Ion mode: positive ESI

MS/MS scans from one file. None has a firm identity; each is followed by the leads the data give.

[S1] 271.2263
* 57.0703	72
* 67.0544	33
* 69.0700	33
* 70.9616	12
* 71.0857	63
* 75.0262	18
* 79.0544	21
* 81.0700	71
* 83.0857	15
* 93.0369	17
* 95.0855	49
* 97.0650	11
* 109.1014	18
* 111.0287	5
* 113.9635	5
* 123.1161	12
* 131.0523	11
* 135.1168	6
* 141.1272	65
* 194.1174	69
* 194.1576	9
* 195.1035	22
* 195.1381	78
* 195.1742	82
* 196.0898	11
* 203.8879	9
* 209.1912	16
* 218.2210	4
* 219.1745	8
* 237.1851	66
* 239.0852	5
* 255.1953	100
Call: C16H31O3+; most likely C16H30O3 as [M+H]+. No structure assigned.
Peak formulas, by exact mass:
  57.0703 C4H9+
  67.0544 C5H7+
  69.0700 C5H9+
  71.0857 C5H11+
  79.0544 C6H7+ loss of C10H24O3
  81.0700 C6H9+ loss of C10H22O3
  83.0857 C6H11+ loss of C10H20O3
  95.0855 C7H11+ loss of C9H20O3
  97.0650 C6H9O+ loss of C10H22O2
  109.1014 C8H13+ loss of C8H18O3
  123.1161 C9H15+ loss of C7H16O3
  135.1168 C10H15+ loss of C6H16O3
  141.1272 C9H17O+ loss of C7H14O2
  195.1742 C13H23O+ loss of C3H8O2
  219.1745 C15H23O+ loss of CH8O2
  237.1851 C15H25O2+ loss of CH6O
  255.1953 C15H27O3+ loss of CH4

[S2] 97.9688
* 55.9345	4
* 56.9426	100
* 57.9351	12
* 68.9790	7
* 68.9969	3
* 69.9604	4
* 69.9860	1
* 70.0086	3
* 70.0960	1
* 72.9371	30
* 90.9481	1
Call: Likely inorganic or metal-containing ion.

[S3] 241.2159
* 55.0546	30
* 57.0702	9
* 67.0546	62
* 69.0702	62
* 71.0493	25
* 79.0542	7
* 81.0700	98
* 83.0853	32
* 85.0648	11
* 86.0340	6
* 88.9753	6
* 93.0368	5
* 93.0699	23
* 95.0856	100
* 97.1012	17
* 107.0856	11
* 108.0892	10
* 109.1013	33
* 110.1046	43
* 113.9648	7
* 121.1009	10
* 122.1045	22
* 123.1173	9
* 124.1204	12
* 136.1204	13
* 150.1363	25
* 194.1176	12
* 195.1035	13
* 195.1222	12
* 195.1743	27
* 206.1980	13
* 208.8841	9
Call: C15H29O2+; most likely C15H28O2 as [M+H]+. No structure assigned.
Peak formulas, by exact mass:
  55.0546 C4H7+ loss of C11H22O2
  57.0702 C4H9+ loss of C11H20O2
  67.0546 C5H7+ loss of C10H22O2
  69.0702 C5H9+ loss of C10H20O2
  71.0493 C4H7O+ loss of C11H22O
  79.0542 C6H7+ loss of C9H22O2
  81.0700 C6H9+ loss of C9H20O2
  83.0853 C6H11+ loss of C9H18O2
  85.0648 C5H9O+ loss of C10H20O
  93.0699 C7H9+ loss of C8H20O2
  95.0856 C7H11+ loss of C8H18O2
  97.1012 C7H13+ loss of C8H16O2
  107.0856 C8H11+ loss of C7H18O2
  109.1013 C8H13+ loss of C7H16O2
  121.1009 C9H13+ loss of C6H16O2
  123.1173 C9H15+ loss of C6H14O2
  195.1743 C13H23O+ loss of C2H6O

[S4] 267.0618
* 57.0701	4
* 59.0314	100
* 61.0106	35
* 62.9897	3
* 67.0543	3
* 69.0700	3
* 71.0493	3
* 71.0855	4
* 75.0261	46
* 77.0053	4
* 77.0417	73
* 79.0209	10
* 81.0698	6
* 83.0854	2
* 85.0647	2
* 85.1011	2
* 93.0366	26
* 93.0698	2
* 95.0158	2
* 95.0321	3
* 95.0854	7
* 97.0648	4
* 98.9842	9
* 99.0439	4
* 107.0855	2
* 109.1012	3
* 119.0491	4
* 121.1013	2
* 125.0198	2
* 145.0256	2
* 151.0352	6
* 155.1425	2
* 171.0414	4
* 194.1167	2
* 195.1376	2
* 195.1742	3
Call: By mass alone: 95.0854 C7H11+, 81.0698 C6H9+.

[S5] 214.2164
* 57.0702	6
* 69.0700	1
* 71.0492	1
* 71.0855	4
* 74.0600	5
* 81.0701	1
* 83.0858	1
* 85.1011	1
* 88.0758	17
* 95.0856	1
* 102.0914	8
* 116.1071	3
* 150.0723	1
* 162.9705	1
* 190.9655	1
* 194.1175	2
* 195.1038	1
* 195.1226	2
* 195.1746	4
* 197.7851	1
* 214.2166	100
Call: Tentatively Tridecanamide, CCCCCCCCCCCCC(N)=O or a related isomer (C13H27NO, [M+H]+).
Chance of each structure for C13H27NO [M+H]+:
  0.65 Tridecanamide, CCCCCCCCCCCCC(N)=O
  0.35 other
Peak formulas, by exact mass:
  57.0702 C4H9+ loss of C9H19NO
  71.0855 C5H11+ loss of C8H17NO
  74.0600 C3H8NO+ loss of C10H20
  83.0858 C6H11+ loss of C7H17NO
  88.0758 C4H10NO+ loss of C9H18
  95.0856 C7H11+ loss of C6H17NO
  102.0914 C5H12NO+ loss of C8H16
  116.1071 C6H14NO+ loss of C7H14
  214.2166 precursor

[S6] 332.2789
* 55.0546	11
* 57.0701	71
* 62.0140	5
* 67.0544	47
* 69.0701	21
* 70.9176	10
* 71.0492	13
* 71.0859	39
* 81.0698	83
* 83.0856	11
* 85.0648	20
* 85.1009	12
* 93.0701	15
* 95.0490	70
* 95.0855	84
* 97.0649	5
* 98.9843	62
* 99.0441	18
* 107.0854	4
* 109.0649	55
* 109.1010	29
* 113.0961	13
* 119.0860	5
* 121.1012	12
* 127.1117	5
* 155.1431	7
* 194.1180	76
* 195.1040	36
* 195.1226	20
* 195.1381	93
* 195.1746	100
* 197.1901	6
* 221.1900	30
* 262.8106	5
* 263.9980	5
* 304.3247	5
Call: By mass alone: 155.1431 C10H19O+, 121.1012 C9H13+, 119.0860 C9H11+, 113.0961 C7H13O+, 109.1010 C8H13+, 109.0649 C7H9O+, 99.0441 C5H7O2+, 95.0855 C7H11+, 95.0490 C6H7O+, 93.0701 C7H9+, 85.1009 C6H13+, 85.0648 C5H9O+, 83.0856 C6H11+, 81.0698 C6H9+, 71.0859 C5H11+, 71.0492 C4H7O+, 69.0701 C5H9+, 67.0544 C5H7+, 57.0701 C4H9+, 55.0546 C4H7+. Candidate ion formulas, none certain: C18H38NO4+, score 0.12.

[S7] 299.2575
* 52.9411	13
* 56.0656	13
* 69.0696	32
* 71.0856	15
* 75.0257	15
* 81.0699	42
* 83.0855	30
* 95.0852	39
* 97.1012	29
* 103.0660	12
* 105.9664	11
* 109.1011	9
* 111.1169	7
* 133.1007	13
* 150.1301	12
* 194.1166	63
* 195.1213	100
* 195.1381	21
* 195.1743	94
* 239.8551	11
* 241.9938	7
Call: Best ion formula, uncertain: C18H35O3+.
Chance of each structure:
  0.23 FA 18:1+1O, CCCCCCCCC1OC1CCCCCCCC(=O)O as [M+H]+
  0.07 12-Oxooctadecanoic acid, CCCCCCC(=O)CCCCCCCCCCC(=O)O as [M+H]+
  0.05 9,10-Dihydroxystearic acid, CCCCCCCCC(O)C(O)CCCCCCCC(=O)O as [M+H-H2O]+
  0.65 other
Peak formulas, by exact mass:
  69.0696 C5H9+
  71.0856 C5H11+
  81.0699 C6H9+
  83.0855 C6H11+
  95.0852 C7H11+
  97.1012 C7H13+
  109.1011 C8H13+ loss of C10H22O3
  111.1169 C8H15+ loss of C10H20O3
  133.1007 C10H13+ loss of C8H22O3
  195.1743 C13H23O+ loss of C5H12O2

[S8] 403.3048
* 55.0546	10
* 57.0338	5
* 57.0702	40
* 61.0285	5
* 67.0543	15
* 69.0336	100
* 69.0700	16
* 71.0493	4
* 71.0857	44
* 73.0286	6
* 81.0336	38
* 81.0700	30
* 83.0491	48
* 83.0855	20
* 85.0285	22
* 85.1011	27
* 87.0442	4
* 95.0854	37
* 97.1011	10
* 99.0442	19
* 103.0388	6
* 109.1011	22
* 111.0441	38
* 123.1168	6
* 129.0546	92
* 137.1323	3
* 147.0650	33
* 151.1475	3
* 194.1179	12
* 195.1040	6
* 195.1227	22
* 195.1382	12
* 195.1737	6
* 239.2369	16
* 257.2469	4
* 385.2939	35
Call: Tentatively Span 40, CCCCCCCCCCCCCCCC(=O)OCC(O)C1OCC(O)C1O or a related isomer (C22H42O6, [M+H]+). Likely class: Fatty Acyls.
Chance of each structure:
  0.66 Span 40, CCCCCCCCCCCCCCCC(=O)OCC(O)C1OCC(O)C1O as [M+H]+
  0.07 CCCCCCCCCCCCCCCC(=O)OC(C(O)CO)C(O)C(O)CO as [M+H-H2O]+
  0.06 CCCCCCCCCCCCCCCC(=O)OC(CO)C(O)C(O)C(O)CO as [M+H-H2O]+
  0.05 2,3,4,5,6-pentahydroxyhexyl hexadecanoate, CCCCCCCCCCCCCCCC(=O)OCC(O)C(O)C(O)C(O)CO as [M+H-H2O]+
  0.04 CCCCCCCCCCCCCCCC(=O)OC(CO)C1OCC(O)C1O as [M+H]+
  0.12 other
Peak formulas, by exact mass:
  55.0546 C4H7+
  57.0338 C3H5O+
  57.0702 C4H9+
  61.0285 C2H5O2+
  67.0543 C5H7+
  69.0336 C4H5O+
  69.0700 C5H9+
  71.0857 C5H11+
  73.0286 C3H5O2+
  81.0336 C5H5O+
  81.0700 C6H9+
  83.0491 C5H7O+
  83.0855 C6H11+
  85.0285 C4H5O2+
  85.1011 C6H13+
  87.0442 C4H7O2+
  95.0854 C7H11+
  97.1011 C7H13+
  99.0442 C5H7O2+
  103.0388 C4H7O3+
  109.1011 C8H13+
  111.0441 C6H7O2+
  123.1168 C9H15+
  129.0546 C6H9O3+
  147.0650 C6H11O4+
  195.1227 C8H19O5+
  195.1382 C12H19O2+
  195.1737 C13H23O+
  239.2369 C16H31O+ loss of C6H12O5
  385.2939 C22H41O5+ loss of H2O

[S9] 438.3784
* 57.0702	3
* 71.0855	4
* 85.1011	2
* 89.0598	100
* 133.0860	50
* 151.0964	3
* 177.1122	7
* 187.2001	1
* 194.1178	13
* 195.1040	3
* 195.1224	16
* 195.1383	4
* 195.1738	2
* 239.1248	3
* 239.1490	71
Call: C23H52NO6+; most likely C23H48O6 as [M+NH4]+. No structure assigned. Likely class: Organooxygen compounds.
Chance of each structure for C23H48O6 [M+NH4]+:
  0.13 2-[2-[2-[2-(2-tridecoxyethoxy)ethoxy]ethoxy]ethoxy]ethanol, CCCCCCCCCCCCCOCCOCCOCCOCCOCCO
  0.08 CCCCCCCCCCCC(C)OCCOCCOCCOCCOCCO (in silico)
  0.03 CCCCCCCC(CCCCC)OCCOCCOCCOCCOCCO
  0.76 other
Peak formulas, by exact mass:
  195.1224 C8H19O5+
  239.1490 C10H23O6+ loss of C13H29N

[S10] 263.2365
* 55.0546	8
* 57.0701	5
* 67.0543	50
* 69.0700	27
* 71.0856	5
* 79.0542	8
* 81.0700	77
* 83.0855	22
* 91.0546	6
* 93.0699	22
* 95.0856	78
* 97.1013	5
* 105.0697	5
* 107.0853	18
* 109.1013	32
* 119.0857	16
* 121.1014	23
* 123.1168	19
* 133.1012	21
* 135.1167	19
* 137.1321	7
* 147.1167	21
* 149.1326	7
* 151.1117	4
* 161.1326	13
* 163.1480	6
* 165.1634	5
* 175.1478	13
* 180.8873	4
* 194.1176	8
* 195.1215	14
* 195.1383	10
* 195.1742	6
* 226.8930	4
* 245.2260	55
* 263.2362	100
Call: The ion is C18H31O+. Likely class: Fatty Acyls.
Peak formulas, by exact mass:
  55.0546 C4H7+
  57.0701 C4H9+
  67.0543 C5H7+ loss of C13H24O
  69.0700 C5H9+ loss of C13H22O
  71.0856 C5H11+ loss of C13H20O
  79.0542 C6H7+ loss of C12H24O
  81.0700 C6H9+ loss of C12H22O
  83.0855 C6H11+ loss of C12H20O
  91.0546 C7H7+ loss of C11H24O
  93.0699 C7H9+ loss of C11H22O
  95.0856 C7H11+ loss of C11H20O
  97.1013 C7H13+ loss of C11H18O
  105.0697 C8H9+ loss of C10H22O
  107.0853 C8H11+ loss of C10H20O
  109.1013 C8H13+ loss of C10H18O
  119.0857 C9H11+ loss of C9H20O
  121.1014 C9H13+ loss of C9H18O
  123.1168 C9H15+ loss of C9H16O
  133.1012 C10H13+ loss of C8H18O
  135.1167 C10H15+ loss of C8H16O
  137.1321 C10H17+ loss of C8H14O
  147.1167 C11H15+ loss of C7H16O
  149.1326 C11H17+ loss of C7H14O
  151.1117 C10H15O+ loss of C8H16
  161.1326 C12H17+ loss of C6H14O
  163.1480 C12H19+ loss of C6H12O
  165.1634 C12H21+ loss of C6H10O
  175.1478 C13H19+ loss of C5H12O
  195.1742 C13H23O+ loss of C5H8
  245.2260 C18H29+ loss of H2O
  263.2362 precursor

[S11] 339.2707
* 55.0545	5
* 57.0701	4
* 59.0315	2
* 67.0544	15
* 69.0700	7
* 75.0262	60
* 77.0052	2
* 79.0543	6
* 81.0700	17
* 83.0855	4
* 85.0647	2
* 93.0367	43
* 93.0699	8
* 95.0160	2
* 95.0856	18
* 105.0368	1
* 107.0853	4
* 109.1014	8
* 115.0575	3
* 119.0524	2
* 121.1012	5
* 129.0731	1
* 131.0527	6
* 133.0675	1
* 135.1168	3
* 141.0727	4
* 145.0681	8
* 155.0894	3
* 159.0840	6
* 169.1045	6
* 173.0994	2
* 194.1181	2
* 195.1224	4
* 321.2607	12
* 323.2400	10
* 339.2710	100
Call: Neutral losses: H2O to 321.2607. Candidate ion formulas, none certain: C21H39OS+, score 0.89. Under C21H39OS+: assigned ions: 323.2400 C20H35OS+, 321.2607 C21H37S+, 169.1045 C10H17S+, 159.0840 C8H15OS+, 155.0894 C9H15S+, 145.0681 C7H13OS+, 141.0727 C8H13S+, 135.1168 C10H15+, 131.0527 C6H11OS+, 121.1012 C9H13+, 115.0575 C6H11S+, 109.1014 C8H13+, 107.0853 C8H11+, 95.0856 C7H11+, 93.0699 C7H9+, 93.0367 C3H9OS+, 83.0855 C6H11+, 81.0700 C6H9+, 79.0543 C6H7+, 75.0262 C3H7S+, 69.0700 C5H9+, 67.0544 C5H7+, 57.0701 C4H9+, 55.0545 C4H7+.

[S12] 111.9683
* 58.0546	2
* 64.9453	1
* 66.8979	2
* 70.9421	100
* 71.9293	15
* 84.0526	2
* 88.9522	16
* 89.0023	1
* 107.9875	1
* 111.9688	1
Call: Likely inorganic or metal-containing ion.

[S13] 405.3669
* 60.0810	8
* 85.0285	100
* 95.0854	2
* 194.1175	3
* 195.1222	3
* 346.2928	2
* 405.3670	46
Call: By mass alone: 85.0285 C4H5O2+, 60.0810 C3H10N+. Possible markers: 85.0285 (the acylcarnitine marker).

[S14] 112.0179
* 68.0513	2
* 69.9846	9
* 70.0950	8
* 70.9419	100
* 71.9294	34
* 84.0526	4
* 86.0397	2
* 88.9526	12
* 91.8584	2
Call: Likely inorganic or metal-containing ion.

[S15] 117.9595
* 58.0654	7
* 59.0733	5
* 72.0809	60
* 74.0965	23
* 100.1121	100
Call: Unassigned.

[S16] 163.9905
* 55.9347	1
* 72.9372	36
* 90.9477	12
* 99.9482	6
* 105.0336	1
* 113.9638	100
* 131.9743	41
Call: Likely inorganic or metal-containing ion.
